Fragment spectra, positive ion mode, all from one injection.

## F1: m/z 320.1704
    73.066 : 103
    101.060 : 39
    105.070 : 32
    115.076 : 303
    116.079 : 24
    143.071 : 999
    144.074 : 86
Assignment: C14H26NO7+; most likely C14H22O7 as [M+NH4]+. No structure assigned. RT 8.4 min.

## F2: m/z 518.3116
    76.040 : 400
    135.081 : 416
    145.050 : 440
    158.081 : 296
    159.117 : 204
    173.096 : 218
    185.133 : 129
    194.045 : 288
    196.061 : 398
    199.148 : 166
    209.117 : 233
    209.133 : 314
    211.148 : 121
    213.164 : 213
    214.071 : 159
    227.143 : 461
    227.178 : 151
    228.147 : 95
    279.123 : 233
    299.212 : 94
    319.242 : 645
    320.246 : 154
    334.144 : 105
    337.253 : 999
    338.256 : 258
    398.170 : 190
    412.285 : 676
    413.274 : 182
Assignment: Ranked ion formulas (unconfirmed): C29H44NO7+ 0.71. Small ions: 159.117 C12H15+, 135.081 C9H11O+, 76.040 C2H6NO2+. RT 8.4 min.

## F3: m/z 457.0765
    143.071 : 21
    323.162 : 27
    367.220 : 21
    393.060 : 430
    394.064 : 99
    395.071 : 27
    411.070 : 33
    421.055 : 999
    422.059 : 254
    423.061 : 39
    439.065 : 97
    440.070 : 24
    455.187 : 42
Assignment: Best ion formula, uncertain: C22H17O11+. RT 8.4 min.

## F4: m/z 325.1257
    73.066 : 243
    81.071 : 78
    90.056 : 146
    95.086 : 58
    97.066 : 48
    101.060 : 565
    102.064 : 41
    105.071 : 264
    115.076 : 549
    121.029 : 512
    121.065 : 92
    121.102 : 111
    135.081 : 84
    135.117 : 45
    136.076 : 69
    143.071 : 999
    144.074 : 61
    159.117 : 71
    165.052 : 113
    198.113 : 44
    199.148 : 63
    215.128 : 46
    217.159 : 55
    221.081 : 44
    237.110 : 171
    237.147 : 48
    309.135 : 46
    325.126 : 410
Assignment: C14H22NaO7+; most likely C14H22O7 as [M+Na]+. No structure assigned. RT 8.4 min.

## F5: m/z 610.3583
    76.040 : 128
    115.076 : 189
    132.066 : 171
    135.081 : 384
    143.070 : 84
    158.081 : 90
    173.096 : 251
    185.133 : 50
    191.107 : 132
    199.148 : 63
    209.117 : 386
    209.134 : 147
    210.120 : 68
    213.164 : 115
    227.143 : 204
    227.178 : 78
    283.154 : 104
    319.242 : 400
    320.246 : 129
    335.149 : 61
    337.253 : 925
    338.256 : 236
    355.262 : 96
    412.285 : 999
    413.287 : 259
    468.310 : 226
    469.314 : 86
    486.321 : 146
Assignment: Ranked ion formulas (unconfirmed): C32H52NO10+ 0.71. Small ions: 135.081 C9H11O+, 132.066 C5H10NO3+, 115.076 C6H11O2+. RT 8.4 min.

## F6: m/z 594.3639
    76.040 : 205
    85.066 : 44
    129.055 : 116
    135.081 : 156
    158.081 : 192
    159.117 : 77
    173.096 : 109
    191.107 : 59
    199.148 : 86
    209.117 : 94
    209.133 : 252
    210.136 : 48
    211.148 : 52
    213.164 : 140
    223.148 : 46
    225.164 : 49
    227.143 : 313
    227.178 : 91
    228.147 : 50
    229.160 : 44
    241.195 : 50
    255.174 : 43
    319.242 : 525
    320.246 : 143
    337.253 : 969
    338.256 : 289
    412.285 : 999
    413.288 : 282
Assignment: C32H52NO9+; most likely C32H51NO9 as [M+H]+. No structure assigned. RT 8.5 min.

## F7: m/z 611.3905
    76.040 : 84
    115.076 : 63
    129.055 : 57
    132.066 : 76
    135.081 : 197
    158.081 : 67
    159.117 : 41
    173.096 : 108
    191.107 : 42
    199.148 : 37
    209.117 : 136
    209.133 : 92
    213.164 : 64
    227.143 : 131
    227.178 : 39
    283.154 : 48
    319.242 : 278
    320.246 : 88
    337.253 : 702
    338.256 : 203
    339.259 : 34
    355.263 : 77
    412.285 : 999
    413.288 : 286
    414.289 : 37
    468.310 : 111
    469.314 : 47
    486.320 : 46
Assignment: C32H55N2O9+; most likely C32H51NO9 as [M+NH4]+. No structure assigned. Class: Steroids and steroid derivatives. RT 8.5 min.

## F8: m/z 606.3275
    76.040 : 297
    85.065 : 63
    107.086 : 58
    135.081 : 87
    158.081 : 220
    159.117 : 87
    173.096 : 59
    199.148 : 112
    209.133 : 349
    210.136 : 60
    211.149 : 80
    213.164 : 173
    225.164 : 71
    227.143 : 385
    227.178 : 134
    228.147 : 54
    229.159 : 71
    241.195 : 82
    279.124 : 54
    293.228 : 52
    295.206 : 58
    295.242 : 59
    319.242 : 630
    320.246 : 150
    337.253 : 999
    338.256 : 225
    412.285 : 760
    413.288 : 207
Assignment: Best ion formula, uncertain: C32H48NO10+. RT 8.5 min.

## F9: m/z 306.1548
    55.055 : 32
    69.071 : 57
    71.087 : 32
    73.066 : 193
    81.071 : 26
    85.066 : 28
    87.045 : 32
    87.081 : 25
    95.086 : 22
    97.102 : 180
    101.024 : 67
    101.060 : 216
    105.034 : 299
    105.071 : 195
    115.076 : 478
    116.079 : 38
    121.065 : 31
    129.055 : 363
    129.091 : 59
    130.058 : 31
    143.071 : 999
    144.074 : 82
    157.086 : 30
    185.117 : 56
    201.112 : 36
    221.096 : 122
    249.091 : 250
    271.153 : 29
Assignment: Best ion formula, uncertain: C13H24NO7+. RT 8.5 min.

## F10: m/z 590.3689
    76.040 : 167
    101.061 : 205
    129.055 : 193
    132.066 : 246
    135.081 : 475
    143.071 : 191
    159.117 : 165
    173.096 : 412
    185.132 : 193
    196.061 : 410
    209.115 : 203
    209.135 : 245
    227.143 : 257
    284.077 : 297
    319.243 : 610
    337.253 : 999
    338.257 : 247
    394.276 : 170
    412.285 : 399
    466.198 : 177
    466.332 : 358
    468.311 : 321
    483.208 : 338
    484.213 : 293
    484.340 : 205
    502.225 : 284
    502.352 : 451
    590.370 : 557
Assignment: C33H52NO8+; most likely C33H51NO8 as [M+H]+. No structure assigned. RT 8.5 min.
Structure candidates for C33H51NO8 [M+H]+, most likely first: CC(CCC(=O)NCC(=O)O)C1CCC2C3C(=O)CC4CC(OC(=O)CCCCCC(=O)O)CCC4(C)C3CCC12C (in silico) 0.10; not listed 0.90

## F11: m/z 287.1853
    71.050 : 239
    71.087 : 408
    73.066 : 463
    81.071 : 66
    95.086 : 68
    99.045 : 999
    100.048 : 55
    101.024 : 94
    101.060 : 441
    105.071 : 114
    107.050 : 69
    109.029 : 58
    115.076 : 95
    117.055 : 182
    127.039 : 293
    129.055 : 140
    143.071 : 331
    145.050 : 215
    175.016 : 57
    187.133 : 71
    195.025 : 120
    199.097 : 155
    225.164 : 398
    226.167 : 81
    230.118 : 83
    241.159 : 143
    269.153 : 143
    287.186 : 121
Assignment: Small ions: 127.039 C6H7O3+, 101.060 C5H9O2+, 99.045 C5H7O2+. RT 8.5 min.

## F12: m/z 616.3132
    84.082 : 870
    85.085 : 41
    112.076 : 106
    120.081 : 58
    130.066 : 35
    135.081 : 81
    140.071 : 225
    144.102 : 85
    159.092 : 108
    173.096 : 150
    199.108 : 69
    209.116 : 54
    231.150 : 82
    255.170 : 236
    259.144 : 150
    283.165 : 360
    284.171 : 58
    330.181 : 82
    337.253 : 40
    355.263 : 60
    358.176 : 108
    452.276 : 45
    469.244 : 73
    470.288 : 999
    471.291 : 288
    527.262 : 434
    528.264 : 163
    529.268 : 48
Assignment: Small ions: 159.092 C10H11N2+, 140.071 C7H10NO2+, 84.082 C5H10N+. RT 8.5 min.

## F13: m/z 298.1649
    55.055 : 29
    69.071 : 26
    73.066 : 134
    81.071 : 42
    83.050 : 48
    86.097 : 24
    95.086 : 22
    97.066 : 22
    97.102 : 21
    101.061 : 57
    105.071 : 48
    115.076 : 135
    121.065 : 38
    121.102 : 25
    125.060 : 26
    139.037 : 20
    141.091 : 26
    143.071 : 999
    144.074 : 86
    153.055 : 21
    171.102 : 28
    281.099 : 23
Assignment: C15H24NO5+; most likely C15H20O5 as [M+NH4]+. No structure assigned. RT 8.5 min.

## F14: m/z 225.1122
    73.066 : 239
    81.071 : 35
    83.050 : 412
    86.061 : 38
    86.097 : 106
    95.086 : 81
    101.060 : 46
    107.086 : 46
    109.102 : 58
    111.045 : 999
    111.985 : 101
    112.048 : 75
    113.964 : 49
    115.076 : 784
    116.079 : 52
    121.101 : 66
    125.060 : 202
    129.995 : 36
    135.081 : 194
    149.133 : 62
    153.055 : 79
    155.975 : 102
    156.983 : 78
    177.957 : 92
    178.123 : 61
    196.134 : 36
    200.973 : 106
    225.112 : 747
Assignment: Small ions: 115.076 C6H11O2+, 111.045 C6H7O2+, 83.050 C5H7O+. RT 8.5 min.

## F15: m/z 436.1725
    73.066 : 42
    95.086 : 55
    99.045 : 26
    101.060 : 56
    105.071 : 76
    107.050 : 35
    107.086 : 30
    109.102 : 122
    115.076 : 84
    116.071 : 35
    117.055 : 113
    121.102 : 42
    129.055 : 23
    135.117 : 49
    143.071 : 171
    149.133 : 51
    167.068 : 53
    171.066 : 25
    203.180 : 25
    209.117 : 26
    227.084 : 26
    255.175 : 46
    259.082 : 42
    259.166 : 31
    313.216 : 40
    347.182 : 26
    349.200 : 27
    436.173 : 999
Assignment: Best ion formula, uncertain: C23H27NNaO6+. RT 8.5 min.
Structure candidates for C23H27NO6 [M+Na]+, most likely first: CC1(C)CC(=O)C(C(c2ccccc2[N+](=O)[O-])C2C(=O)CC(C)(C)CC2=O)C(=O)C1 0.09; CC1(C)CC(=O)C(C(c2cccc([N+](=O)[O-])c2)C2C(=O)CC(C)(C)CC2=O)C(=O)C1 0.05; not listed 0.86

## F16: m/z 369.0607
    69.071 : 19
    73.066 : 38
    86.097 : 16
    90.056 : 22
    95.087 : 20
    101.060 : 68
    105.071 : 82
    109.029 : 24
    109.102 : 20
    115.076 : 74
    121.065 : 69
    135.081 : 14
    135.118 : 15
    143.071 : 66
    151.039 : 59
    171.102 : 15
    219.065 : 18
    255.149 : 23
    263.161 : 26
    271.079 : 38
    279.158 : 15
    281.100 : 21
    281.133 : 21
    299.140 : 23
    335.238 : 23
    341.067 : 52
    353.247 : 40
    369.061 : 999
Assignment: Mass differences fit CO to 341.067. Small ions: 121.065 C8H9O+, 115.076 C6H11O2+, 105.071 C8H9+. RT 8.6 min.

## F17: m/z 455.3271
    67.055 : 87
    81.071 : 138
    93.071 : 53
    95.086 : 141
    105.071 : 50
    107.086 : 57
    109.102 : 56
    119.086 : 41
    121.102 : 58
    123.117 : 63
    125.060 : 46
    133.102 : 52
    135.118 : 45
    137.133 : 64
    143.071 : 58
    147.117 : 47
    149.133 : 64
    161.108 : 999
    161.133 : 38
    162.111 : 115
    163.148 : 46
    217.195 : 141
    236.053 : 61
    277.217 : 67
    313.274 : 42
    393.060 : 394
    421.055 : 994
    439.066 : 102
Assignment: Small ions: 161.108 C10H13N2+, 95.086 C7H11+, 81.071 C6H9+. RT 8.6 min.

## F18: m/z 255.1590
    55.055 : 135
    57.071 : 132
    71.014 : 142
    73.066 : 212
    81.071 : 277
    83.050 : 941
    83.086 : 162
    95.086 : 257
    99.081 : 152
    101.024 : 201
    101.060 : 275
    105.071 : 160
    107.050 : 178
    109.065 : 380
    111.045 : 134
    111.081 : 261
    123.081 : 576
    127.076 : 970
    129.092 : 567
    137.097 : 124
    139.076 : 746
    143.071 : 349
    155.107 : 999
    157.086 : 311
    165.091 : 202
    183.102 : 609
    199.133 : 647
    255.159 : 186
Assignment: Best ion formula, uncertain: C14H23O4+. RT 8.6 min.

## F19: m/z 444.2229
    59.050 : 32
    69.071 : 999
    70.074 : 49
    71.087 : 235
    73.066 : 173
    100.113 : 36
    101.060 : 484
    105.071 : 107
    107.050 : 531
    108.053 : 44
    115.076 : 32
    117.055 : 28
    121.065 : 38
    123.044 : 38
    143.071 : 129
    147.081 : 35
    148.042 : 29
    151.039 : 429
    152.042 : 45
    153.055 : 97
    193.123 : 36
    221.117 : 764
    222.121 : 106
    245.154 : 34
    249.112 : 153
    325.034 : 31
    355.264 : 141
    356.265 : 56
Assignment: Best ion formula, uncertain: C21H34NO9+. Another ion of the same compound would help confirm this. RT 8.6 min.

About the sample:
Source: Fusarium fujikuroi
Instrument: Q Exactive
Sample: medium: high-nitrogen ICI medium (60 mM NH4NO3); treatment: conditioned medium of R. solanacearum GMI1000 (ralsolamycin producer); material: culture extract
Study: Fusarium
